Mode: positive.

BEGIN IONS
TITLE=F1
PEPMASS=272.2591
81.0702 6 C6H9+
87.0442 14 C4H7O2+
95.0874 5
151.1124 4
171.0631 6
212.2408 9
227.1937 4
230.2485 100 C14H32NO+ loss of C2H2O
231.2461 13
254.2598 5
255.2336 4
268.9987 4
270.1581 5
272.2587 82 precursor
END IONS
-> The ion is C16H34NO2+. This scan alone may not settle the call. It comes off at 356 s.

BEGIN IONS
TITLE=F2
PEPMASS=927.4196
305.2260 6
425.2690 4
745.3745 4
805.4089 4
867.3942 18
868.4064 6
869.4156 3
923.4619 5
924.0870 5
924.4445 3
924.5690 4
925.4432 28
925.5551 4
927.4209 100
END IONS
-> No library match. No confident formula. Neutral losses: C2H4O2 to 867.3942. It comes off at 362 s.

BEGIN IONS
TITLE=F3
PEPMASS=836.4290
143.0861 33 C11H11+
211.1501 28
279.2116 100 C21H27+
339.2328 60 C23H31O2+
399.2546 42
481.2576 29
541.2782 35
601.2989 30
719.3536 31
721.3358 28
759.3845 31 C33H61NO18+•
779.3821 54
781.3661 78 C35H59NO18+•
836.4251 40 precursor
END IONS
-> Tentative composition C39H66NO18+. This ion alone may not settle the call. It comes off at 357 s.

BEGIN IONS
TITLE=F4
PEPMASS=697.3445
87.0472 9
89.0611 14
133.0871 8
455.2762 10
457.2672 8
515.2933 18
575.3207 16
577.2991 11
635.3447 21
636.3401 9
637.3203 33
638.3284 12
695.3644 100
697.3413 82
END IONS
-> Tentative composition C33H54NaO14+. This scan alone may not settle the call. It comes off at 355 s.

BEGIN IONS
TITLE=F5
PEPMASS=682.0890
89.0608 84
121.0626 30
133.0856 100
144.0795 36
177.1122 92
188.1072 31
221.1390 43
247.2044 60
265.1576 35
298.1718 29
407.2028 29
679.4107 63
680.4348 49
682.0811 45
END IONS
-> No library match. No confident formula. It comes off at 363 s.

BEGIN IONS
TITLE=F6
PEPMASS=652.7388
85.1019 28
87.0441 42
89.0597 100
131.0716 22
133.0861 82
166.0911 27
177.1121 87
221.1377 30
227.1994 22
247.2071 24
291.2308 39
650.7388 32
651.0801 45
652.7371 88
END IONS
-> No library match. No confident formula. Fragments with one fitting formula: 89.0597 C4H9O2+, 87.0441 C4H7O2+, 85.1019 C6H13+. It comes off at 363 s.

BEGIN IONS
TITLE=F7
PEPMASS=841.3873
80.0557 5
133.1009 6
148.1219 5
183.1162 5 C14H15+
279.2097 10 C21H27+
280.2149 5
340.2421 6
421.2373 8
721.3400 6
781.3616 23 C39H50N8NaO8+ loss of C2H4O2
782.3639 9
837.5067 7
839.4034 34
841.3852 100 precursor
END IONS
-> Tentative composition C41H54N8NaO10+. This scan alone may not settle the call. It comes off at 358 s.

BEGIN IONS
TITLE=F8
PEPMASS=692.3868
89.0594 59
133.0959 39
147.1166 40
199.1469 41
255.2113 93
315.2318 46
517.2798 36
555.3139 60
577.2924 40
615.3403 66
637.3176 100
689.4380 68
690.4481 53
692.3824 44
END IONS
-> Tentative composition C33H58NO14+. This scan alone may not settle the call. It comes off at 361 s.

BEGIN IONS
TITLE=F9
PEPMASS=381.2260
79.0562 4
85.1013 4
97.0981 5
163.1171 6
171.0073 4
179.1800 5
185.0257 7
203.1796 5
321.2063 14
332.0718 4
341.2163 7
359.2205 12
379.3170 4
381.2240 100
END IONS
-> Tentative composition C19H34NaO6+. This scan alone may not settle the call. It comes off at 362 s.

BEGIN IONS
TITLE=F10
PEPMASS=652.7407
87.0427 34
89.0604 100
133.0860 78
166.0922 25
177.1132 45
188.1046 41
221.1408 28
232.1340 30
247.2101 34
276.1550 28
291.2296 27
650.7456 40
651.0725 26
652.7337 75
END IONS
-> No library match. No confident formula. Fragments with one fitting formula: 89.0604 C4H9O2+. It comes off at 363 s.

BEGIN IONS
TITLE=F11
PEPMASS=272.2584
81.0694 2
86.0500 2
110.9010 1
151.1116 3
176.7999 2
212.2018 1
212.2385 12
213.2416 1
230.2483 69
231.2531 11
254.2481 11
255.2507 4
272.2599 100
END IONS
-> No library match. Formula candidates: C16H34NO2+, score 0.82. If right, neutral C16H33NO2, [M+H]+. If C16H34NO2+: assigned ions: 254.2481 C16H32NO+, 230.2483 C14H32NO+. Neutral losses: H2O to 254.2481, C2H2O to 230.2483. It comes off at 357 s.

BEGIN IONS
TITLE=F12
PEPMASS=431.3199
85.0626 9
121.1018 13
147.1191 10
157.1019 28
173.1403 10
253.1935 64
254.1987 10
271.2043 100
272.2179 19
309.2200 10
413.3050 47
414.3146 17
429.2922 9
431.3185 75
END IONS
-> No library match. No confident formula. Fragments with one fitting formula: 121.1018 C9H13+. It comes off at 359 s.

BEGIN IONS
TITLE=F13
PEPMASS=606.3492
133.0981 26
145.1036 36
159.1170 32 C12H15+
173.1331 63 C13H17+
174.1350 24
187.1487 22 C14H19+
229.1950 76 C17H25+
289.2153 42 C19H29O2+
349.2350 25 C21H33O4+
469.2785 49 C25H41O8+
489.2890 25 C21H45O12+
529.3026 100 C27H45O10+ loss of C2H7NO2
551.2806 23
603.4075 26
END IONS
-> Tentative composition C29H52NO12+. This scan alone may not settle the call. It comes off at 356 s.

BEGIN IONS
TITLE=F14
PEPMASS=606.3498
159.1166 55 C12H15+
173.1306 54
229.1951 92 C17H25+
289.2166 42 C19H29O2+
371.2218 27
409.2646 33
469.2795 68 C25H41O8+
491.2596 36
529.2991 100 C27H45O10+ loss of C2H7NO2
530.3103 26 C27H46O10+•
549.3099 40 C26H47NO11+•
551.2783 32
603.4036 60
604.4165 28
END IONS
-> Tentative composition C29H52NO12+. This scan alone may not settle the call. It comes off at 354 s.

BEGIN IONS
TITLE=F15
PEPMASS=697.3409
89.0590 3 C4H9O2+
255.2144 6
315.2340 3
397.2328 6 C23H34NaO4+
457.2528 8 C25H38NaO6+
517.2812 7 C22H45O13+
575.3184 4
577.2997 12
578.3022 5
635.3393 4 C32H52NaO11+ loss of CH2O3
637.3176 18 C31H50NaO12+ loss of C2H4O2
638.3212 9
695.3609 29
697.3402 100 precursor
END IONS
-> Tentative composition C33H54NaO14+. This scan alone may not settle the call. It comes off at 359 s.

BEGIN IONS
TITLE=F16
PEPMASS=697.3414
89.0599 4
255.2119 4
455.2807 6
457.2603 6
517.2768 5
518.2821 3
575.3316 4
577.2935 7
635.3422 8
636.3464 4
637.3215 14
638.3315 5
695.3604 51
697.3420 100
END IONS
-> Tentative composition C33H54NaO14+. This scan alone may not settle the call. It comes off at 358 s.

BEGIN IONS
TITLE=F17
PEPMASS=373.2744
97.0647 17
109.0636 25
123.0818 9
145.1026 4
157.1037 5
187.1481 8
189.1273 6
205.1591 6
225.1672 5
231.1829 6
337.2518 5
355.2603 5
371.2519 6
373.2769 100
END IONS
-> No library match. No confident formula. Neutral losses: 2 H2O to 337.2518. It comes off at 354 s.

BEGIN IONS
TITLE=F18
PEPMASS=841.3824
133.0902 6
185.1283 5 C9H17N2O2+
279.2130 14 C10H27N6O3+
339.2328 5
541.2737 5
542.2767 6
661.3207 10 C35H42N8NaO4+
721.3427 13
722.3442 8
779.3734 7
781.3701 22 C41H49N8O8+ loss of H5NaO2
782.3702 12
839.4046 30
841.3876 100 precursor
END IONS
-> Tentative composition C41H54N8NaO10+. This scan alone may not settle the call. It comes off at 357 s.

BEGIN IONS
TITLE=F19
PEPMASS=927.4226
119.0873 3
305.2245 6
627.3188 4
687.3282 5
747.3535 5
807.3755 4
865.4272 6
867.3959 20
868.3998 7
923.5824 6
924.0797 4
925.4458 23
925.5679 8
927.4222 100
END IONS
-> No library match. No confident formula. Neutral losses: C2H4O2 to 867.3959. It comes off at 363 s.

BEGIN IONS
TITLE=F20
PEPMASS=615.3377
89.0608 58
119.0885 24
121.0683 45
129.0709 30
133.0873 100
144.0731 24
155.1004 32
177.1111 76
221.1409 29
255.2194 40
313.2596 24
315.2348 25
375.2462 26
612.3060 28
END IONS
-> Tentative composition C31H51O12+. This scan alone may not settle the call. It comes off at 362 s.

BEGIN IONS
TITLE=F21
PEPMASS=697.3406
171.1196 3
171.1375 3 C10H19O2+
173.1343 3
255.2114 4 C19H27+
397.2346 7 C23H34NaO4+
457.2567 6 C25H38NaO6+
517.2805 6
577.2954 11 C29H46NaO10+
578.2994 2
635.3433 4
637.3205 18
638.3256 5
695.3595 20
697.3414 100 precursor
END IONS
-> Tentative composition C33H54NaO14+. This scan alone may not settle the call. It comes off at 361 s.

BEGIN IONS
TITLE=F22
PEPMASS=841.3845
129.0695 2 C10H9+
279.2116 10
339.2300 4
541.2761 3
601.2943 3
661.3215 5
721.3315 4
779.3751 4
781.3616 12 C39H50N8NaO8+ loss of C2H4O2
782.3660 4
837.4338 3
839.4017 21
839.5093 3
841.3840 100 precursor
END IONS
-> Tentative composition C41H54N8NaO10+. This scan alone may not settle the call. It comes off at 356 s.

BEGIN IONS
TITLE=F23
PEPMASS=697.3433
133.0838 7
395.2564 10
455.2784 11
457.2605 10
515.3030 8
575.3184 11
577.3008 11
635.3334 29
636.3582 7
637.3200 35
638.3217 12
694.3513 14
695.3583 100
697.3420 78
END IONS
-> Tentative composition C33H54NaO14+. This scan alone may not settle the call. It comes off at 354 s.

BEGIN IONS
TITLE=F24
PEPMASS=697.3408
147.1152 3
171.1414 3
173.1330 3 C13H17+
255.2113 5 C19H27+
397.2339 7 C23H34NaO4+
457.2551 6 C25H38NaO6+
517.2779 7 C27H42NaO8+
577.2990 10
635.3411 4 C32H52NaO11+ loss of CH2O3
636.3444 3 C32H53NaO11+•
637.3226 16 C33H49O12+ loss of H5NaO2
638.3254 5
695.3614 17
697.3416 100 precursor
END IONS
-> Tentative composition C33H54NaO14+. This scan alone may not settle the call. It comes off at 360 s.

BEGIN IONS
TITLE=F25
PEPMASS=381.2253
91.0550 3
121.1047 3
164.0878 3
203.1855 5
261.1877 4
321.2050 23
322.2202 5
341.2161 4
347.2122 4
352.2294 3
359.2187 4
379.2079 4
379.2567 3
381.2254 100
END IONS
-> Tentative composition C19H34NaO6+. This scan alone may not settle the call. It comes off at 361 s.

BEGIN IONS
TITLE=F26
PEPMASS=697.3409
395.2557 17 C24H36NaO3+
455.2740 11 C26H40NaO5+
457.2611 9 C20H41O11+
515.3046 7 C23H47O12+
517.2406 8 C26H38NaO9+
517.2831 11 C22H45O13+
575.3106 13
576.3289 12
577.2982 18
635.3387 19 C32H52NaO11+ loss of CH2O3
637.3188 25 C31H50NaO12+ loss of C2H4O2
638.3251 14
695.3611 57
697.3398 100 precursor
END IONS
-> Tentative composition C33H54NaO14+. This scan alone may not settle the call. It comes off at 358 s.

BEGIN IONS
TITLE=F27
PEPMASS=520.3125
89.0587 9 C4H9O2+
95.0863 12 C7H11+
119.0855 12 C9H11+
133.0846 7
147.1160 17 C11H15+
161.1349 11
203.1797 100 C15H23+
204.1852 20
309.2140 7
383.2432 11 C21H35O6+
403.2479 11 C24H35O5+
443.2661 49
463.2601 8
472.1779 8
END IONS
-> The ion is C25H46NO10+. This scan alone may not settle the call. It comes off at 360 s.

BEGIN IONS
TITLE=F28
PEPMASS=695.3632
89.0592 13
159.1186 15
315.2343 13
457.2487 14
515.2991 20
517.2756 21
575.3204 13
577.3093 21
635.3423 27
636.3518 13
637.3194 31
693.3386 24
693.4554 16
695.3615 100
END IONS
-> Tentative composition C36H55O13+. This scan alone may not settle the call. It comes off at 356 s.

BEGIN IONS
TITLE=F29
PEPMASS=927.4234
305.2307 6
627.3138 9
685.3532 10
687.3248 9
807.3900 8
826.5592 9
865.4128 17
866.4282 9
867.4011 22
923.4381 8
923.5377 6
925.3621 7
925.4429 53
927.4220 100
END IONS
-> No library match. No confident formula. Neutral losses: C2H4O2 to 867.4011. It comes off at 355 s.

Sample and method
Organism: Homo sapiens
MS platform: maXis
Preparation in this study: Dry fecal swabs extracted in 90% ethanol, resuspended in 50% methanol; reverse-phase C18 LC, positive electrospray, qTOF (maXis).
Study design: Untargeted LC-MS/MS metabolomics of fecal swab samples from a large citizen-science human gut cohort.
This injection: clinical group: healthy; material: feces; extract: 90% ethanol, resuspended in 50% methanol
Project: AmericanGut3K dataset
